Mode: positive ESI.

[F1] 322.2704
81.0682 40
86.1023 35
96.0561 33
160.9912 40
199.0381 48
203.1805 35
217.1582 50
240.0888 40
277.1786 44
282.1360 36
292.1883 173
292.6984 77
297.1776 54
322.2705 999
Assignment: Best ion formula, uncertain: C18H37NNaO2+. This ion alone may not settle the call. Elutes at 8.6 min.

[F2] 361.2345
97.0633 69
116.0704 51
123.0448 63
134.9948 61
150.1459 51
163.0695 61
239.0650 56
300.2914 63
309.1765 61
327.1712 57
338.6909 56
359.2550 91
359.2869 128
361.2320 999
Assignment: By mass alone: 116.0704 C5H10NO2+. Elutes at 8.6 min.

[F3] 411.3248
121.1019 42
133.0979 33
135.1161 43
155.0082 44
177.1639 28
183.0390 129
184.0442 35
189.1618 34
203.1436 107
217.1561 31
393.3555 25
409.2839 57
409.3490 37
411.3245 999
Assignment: Best ion formula, uncertain: C28H43O2+. Elutes at 8.6 min.

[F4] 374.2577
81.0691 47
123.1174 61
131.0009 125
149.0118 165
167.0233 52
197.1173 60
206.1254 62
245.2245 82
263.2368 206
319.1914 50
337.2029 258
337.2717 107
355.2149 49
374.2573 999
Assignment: By mass alone: 81.0691 C6H9+. Elutes at 8.8 min.

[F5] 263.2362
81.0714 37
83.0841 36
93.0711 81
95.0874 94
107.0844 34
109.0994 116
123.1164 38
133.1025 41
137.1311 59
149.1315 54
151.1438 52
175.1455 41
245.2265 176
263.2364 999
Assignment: Ion formula C18H31O+; adduct and structure open. A better scan would help confirm this. Elutes at 8.7 min.

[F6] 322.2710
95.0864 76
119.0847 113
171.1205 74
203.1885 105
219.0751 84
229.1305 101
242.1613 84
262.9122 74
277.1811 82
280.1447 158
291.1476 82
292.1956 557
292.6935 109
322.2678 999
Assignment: By mass alone: 119.0847 C9H11+. Elutes at 8.6 min.

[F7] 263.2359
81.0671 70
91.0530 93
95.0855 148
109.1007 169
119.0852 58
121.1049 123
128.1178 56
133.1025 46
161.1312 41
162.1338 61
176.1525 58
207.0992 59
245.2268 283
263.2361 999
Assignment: Ion formula C18H31O+; adduct and structure open. Possibly formed in the source. Elutes at 8.7 min.

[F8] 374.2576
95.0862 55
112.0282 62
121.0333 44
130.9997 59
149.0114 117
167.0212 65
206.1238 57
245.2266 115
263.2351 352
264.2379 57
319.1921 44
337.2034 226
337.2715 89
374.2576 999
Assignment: Not annotated. Elutes at 8.7 min.

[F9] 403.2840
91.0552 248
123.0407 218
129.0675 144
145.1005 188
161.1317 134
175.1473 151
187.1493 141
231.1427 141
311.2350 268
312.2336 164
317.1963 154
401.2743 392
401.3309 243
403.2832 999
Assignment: Best ion formula, uncertain: C25H39O4+. Elutes at 8.6 min.

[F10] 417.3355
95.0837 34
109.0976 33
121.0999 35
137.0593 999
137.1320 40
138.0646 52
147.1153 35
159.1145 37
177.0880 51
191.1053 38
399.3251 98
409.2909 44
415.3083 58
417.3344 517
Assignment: Ion C27H45O3+, likely [M+H]+ of C27H44O3; structure open. A better scan would help confirm this. Estimated probability 0.73. Elutes at 8.6 min.
Peak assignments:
- 137.0593 C8H9O2+
- 137.1320 C10H17+
- 399.3251 C27H43O2+
- 417.3344 C27H45O3+ (precursor)

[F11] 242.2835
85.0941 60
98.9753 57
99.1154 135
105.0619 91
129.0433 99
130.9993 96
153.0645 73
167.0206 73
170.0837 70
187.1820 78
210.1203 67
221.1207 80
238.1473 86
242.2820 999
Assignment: Best ion formula, uncertain: C16H36N+. Elutes at 8.7 min.

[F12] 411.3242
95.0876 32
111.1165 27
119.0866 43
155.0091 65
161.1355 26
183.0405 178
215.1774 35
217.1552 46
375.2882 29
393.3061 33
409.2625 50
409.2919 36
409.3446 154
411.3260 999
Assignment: Best ion formula, uncertain: C28H43O2+. Elutes at 8.6 min.

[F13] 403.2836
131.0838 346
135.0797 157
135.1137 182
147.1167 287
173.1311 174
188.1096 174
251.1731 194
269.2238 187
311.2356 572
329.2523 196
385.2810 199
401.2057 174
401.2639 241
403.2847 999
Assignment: Ion formula C25H39O4+; adduct and structure open. Some main peaks are unassigned, so the spectrum may be mixed. Elutes at 8.6 min.

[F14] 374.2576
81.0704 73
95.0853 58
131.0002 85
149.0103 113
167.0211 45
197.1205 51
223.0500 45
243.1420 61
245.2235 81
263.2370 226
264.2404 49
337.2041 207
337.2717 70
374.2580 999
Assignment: By mass alone: 95.0853 C7H11+. Elutes at 8.7 min.

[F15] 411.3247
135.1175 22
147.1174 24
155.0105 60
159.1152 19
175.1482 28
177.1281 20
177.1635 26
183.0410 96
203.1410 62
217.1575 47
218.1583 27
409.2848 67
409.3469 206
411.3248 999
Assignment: Best ion formula, uncertain: C28H43O2+. Elutes at 8.6 min.

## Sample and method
Organism: Mus musculus
Acquired on: Bruker impact HD (Q-TOF)
Preparation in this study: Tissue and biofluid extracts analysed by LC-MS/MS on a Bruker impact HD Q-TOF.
Time: embryonic day 17.5
Treatment: saline (vehicle control)
Material: feces
Title: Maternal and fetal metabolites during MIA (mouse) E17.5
Tags: Microbiome, pregnancy, fetomaternal
